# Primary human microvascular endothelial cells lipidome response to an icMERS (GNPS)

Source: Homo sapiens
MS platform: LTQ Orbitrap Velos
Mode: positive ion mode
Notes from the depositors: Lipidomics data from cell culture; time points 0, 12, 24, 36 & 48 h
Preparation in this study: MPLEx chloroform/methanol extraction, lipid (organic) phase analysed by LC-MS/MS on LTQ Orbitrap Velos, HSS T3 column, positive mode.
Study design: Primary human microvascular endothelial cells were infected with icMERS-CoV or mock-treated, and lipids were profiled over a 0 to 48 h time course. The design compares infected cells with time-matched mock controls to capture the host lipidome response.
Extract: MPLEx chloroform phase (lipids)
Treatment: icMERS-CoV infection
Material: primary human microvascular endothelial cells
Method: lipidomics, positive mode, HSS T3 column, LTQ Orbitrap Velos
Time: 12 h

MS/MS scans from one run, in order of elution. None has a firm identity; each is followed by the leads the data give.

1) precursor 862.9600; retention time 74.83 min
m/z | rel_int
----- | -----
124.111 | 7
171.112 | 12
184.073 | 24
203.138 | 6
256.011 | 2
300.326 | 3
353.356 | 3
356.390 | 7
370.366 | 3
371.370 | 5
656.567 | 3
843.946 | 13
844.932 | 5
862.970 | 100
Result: Low-mass fragments fit 124.111 C8H14N+.

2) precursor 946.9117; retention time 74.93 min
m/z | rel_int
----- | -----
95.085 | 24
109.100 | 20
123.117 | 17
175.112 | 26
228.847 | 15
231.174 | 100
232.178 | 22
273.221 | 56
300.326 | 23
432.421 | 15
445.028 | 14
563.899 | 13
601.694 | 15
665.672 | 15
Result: Low-mass fragments fit 123.117 C9H15+, 109.100 C8H13+, 95.085 C7H11+.

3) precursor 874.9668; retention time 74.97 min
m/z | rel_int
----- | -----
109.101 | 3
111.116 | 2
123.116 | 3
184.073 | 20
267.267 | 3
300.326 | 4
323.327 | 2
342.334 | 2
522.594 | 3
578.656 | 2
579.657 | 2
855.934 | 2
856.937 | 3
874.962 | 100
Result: Low-mass fragments fit 123.116 C9H15+, 111.116 C8H15+, 109.101 C8H13+.

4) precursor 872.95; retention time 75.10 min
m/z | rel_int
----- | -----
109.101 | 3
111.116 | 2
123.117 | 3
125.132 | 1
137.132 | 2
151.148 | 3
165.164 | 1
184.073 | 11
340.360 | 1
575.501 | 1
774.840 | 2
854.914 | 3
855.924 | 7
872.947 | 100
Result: Low-mass fragments fit 165.164 C12H21+, 151.148 C11H19+, 137.132 C10H17+, 125.132 C9H17+, 123.117 C9H15+, 111.116 C8H15+, 109.101 C8H13+.

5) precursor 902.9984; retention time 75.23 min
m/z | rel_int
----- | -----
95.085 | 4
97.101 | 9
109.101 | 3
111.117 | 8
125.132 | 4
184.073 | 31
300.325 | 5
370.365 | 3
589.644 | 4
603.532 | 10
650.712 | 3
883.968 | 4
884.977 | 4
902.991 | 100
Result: Low-mass fragments fit 125.132 C9H17+, 111.117 C8H15+, 109.101 C8H13+, 97.101 C7H13+, 95.085 C7H11+.

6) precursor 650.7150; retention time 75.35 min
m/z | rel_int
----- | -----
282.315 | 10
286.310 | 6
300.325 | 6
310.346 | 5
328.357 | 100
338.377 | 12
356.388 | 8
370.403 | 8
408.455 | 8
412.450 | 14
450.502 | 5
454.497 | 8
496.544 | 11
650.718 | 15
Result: Unassigned.

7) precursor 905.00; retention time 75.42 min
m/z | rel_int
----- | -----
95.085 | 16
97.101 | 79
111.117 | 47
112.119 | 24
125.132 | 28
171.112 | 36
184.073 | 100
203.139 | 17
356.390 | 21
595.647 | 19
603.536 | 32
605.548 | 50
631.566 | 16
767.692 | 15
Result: Low-mass fragments fit 125.132 C9H17+, 111.117 C8H15+, 97.101 C7H13+, 95.085 C7H11+.

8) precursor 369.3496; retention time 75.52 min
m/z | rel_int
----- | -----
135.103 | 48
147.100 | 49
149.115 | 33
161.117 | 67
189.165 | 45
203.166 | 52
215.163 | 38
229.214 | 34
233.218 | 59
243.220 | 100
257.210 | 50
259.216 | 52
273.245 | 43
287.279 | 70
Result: Low-mass fragments fit 161.117 C8H17O3+.

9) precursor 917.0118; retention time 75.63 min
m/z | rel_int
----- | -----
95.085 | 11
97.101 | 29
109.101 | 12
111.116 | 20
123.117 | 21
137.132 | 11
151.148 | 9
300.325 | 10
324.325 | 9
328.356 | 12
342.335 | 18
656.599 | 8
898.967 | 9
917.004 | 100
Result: Low-mass fragments fit 151.148 C11H19+, 137.132 C10H17+, 123.117 C9H15+, 111.116 C8H15+, 109.101 C8H13+, 97.101 C7H13+, 95.085 C7H11+.

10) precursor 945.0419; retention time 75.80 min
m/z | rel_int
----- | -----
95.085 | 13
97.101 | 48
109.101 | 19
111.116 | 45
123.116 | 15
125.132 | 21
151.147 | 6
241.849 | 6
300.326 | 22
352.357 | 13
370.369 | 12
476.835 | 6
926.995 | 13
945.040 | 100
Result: Low-mass fragments fit 151.147 C11H19+, 125.132 C9H17+, 123.116 C9H15+, 111.116 C8H15+, 109.101 C8H13+, 97.101 C7H13+, 95.085 C7H11+.

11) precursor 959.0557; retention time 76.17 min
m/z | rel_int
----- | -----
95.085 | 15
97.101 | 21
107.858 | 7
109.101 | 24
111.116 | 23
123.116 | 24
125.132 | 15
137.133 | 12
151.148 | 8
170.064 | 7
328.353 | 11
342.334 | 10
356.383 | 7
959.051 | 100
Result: Low-mass fragments fit 151.148 C11H19+, 125.132 C9H17+, 123.116 C9H15+, 111.116 C8H15+, 109.101 C8H13+, 97.101 C7H13+, 95.085 C7H11+.

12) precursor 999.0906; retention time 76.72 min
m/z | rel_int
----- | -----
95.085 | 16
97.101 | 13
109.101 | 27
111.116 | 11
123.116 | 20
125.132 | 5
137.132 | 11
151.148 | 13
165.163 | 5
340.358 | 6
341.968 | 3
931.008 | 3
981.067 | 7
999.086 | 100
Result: Low-mass fragments fit 165.163 C12H21+, 151.148 C11H19+, 137.132 C10H17+, 125.132 C9H17+, 123.116 C9H15+, 111.116 C8H15+, 109.101 C8H13+, 97.101 C7H13+, 95.085 C7H11+.

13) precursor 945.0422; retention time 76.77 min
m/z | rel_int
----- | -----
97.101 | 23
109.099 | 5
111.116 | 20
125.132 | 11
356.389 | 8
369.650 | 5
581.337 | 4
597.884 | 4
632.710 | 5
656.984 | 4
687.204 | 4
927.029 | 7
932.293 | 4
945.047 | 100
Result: Low-mass fragments fit 125.132 C9H17+, 111.116 C8H15+, 97.101 C7H13+.

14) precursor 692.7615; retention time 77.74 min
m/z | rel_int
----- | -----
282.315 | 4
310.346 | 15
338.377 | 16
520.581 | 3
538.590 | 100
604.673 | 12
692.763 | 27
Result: Reads as inorganic or metal-containing ion. This scan alone may not settle the call. (p = 0.78)

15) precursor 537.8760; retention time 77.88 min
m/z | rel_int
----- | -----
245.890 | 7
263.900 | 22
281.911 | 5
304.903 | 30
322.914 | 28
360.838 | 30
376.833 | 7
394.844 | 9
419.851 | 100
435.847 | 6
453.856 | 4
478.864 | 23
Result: Reads as inorganic or metal-containing ion. (p = 0.80)
